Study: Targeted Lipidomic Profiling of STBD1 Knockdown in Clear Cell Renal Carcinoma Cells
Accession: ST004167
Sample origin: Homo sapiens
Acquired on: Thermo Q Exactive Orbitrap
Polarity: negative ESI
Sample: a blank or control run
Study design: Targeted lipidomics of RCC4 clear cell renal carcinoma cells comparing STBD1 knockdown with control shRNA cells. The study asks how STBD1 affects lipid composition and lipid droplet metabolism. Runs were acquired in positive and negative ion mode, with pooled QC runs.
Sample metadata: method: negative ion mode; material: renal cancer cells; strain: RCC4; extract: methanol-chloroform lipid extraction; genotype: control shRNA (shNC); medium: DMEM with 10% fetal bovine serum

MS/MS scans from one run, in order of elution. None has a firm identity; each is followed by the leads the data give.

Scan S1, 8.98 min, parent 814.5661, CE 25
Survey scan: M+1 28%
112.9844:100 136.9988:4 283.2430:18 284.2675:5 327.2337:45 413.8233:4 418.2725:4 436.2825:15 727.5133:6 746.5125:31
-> Composition C42H81NNaO12-; not identified further. This ion alone may not settle the call.

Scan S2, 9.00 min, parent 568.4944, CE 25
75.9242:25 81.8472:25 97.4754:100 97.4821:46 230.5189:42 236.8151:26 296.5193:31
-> Tentative composition C34H66NO5-. A better scan would help confirm this. Much of the strong signal is not assigned to this ion. The spectrum may be mixed.

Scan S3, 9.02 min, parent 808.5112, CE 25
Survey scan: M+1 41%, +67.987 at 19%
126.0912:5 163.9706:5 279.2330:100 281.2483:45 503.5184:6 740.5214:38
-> Probably PE 36:3, C41H76NO8P, as [M-H+HCOONa]-. This ion alone may not settle the call.
Fragment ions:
281.2483 C18H33O2-
279.2330 C18H31O2-

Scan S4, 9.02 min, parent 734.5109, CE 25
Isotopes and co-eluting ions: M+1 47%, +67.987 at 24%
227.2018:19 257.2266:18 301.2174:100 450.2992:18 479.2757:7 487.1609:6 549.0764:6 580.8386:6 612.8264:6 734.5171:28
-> Tentative composition C42H73NO7P-.
Fragment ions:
734.5171 C42H73NO7P- (precursor)
450.2992 C22H45NO6P-
301.2174 C20H29O2-
257.2266 C19H29-
227.2018 C14H27O2-

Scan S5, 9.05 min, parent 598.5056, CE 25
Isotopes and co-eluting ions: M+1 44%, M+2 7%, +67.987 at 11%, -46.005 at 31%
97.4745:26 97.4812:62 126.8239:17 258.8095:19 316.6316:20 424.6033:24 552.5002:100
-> Composition C35H68NO6-; not identified further. A better scan would help confirm this. Much of the strong signal is not assigned to this ion.

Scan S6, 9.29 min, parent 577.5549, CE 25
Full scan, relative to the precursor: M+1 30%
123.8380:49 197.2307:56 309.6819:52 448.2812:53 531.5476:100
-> Likely inorganic or metal-containing ion.

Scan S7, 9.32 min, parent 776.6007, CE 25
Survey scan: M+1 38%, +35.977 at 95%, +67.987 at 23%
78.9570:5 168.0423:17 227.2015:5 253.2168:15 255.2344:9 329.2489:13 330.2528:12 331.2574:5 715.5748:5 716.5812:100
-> Composition C42H84N2O8P-; not identified further. The selected precursor is its M+1 isotope peak.

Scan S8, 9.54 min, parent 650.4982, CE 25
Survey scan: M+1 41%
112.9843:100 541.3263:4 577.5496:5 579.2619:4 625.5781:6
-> Composition C36H67F3NO5-; not identified further. This ion alone may not settle the call.
